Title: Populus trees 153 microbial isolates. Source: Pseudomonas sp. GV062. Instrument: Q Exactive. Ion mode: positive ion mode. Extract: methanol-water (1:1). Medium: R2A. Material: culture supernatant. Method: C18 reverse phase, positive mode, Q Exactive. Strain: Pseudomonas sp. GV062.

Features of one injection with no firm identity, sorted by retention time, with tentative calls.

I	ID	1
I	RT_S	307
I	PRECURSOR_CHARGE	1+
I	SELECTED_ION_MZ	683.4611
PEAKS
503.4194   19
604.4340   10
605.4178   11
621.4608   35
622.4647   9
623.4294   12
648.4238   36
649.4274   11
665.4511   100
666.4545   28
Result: Losses from the precursor: H2O to 665.4511, H2O + NH3 to 648.4238.

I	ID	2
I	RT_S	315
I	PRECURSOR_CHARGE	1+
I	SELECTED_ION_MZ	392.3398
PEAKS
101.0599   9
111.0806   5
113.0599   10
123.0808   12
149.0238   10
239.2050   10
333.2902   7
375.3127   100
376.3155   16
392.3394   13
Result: Losses from the precursor: NH3 to 375.3127. Low-mass fragments fit 123.0808 C8H11O+, 113.0599 C6H9O2+, 111.0806 C7H11O+, 101.0599 C5H9O2+.

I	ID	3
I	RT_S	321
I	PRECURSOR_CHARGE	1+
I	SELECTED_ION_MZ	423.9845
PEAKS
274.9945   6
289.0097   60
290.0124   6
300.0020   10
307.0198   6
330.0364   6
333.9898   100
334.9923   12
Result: Formula candidates: C17H15BrNO5S+ 0.34.

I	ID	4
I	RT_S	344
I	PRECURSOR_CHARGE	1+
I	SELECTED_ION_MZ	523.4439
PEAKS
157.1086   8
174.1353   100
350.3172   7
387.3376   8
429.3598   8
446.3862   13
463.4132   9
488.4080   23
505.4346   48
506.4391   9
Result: Losses from the precursor: H2O to 505.4346, H2O + NH3 to 488.4080. Low-mass fragments fit 174.1353 C6H16N5O+, 157.1086 C6H13N4O+.

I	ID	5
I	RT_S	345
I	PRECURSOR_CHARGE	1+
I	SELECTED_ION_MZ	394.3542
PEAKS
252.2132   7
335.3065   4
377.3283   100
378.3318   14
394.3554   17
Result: Losses from the precursor: NH3 to 377.3283.

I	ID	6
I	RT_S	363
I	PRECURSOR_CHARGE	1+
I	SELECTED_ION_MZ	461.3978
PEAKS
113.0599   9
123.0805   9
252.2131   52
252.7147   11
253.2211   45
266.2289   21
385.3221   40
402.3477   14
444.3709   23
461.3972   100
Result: Losses from the precursor: NH3 to 444.3709. Low-mass fragments fit 123.0805 C8H11O+, 113.0599 C6H9O2+.

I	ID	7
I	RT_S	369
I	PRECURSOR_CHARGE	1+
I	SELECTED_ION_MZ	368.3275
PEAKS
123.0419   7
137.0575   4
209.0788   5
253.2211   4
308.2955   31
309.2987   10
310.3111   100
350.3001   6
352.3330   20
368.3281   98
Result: Formula candidates: C21H42N3O2+ 0.92. If right, neutral C21H41N3O2, [M+H]+. If C21H42N3O2+: peaks explained: 310.3111 C20H40NO+, 308.2955 C20H38NO+.

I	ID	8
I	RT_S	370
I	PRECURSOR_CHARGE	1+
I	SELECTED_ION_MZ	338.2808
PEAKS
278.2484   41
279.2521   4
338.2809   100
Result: Likely formula C19H35N3O2 ([M+H]+, ion C19H36N3O2+). (p = 0.81).
Peaks:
- 338.2809 C19H36N3O2+ (precursor)
- 278.2484 C18H32NO+
Structure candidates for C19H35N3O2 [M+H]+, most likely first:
- CCCCCCCCCCCCC(=CC(=O)O)C1CCNC(N)=N1 (0.12)
- 18-(diaminomethylideneamino)octadeca-9,12-dienoic acid, NC(N)=NCCCCCC=CCC=CCCCCCCCC(=O)O (0.04)
- not listed (0.84)

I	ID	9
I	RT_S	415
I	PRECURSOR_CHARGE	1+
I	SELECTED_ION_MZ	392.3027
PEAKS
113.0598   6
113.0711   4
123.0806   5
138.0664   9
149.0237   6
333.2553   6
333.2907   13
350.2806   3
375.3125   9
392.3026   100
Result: Low-mass fragments fit 138.0664 C6H8N3O+, 123.0806 C8H11O+, 113.0711 C5H9N2O+, 113.0598 C6H9O2+.

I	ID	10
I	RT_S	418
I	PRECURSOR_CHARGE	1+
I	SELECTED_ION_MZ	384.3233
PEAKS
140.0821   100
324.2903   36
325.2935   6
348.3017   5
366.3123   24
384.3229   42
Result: Losses from the precursor: H2O to 366.3123. Formula candidates: C21H42N3O3+ 0.64. If right, neutral C21H41N3O3, [M+H]+. If C21H42N3O3+: assigned ions: 366.3123 C21H40N3O2+, 348.3017 C21H38N3O+, 324.2903 C20H38NO2+, 140.0821 C6H10N3O+.

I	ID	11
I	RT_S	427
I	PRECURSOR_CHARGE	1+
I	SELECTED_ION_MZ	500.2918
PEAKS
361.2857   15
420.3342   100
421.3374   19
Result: Losses from the precursor: SO3 to 420.3342. Formula candidates: C26H43N3NaO3S+ 0.10.
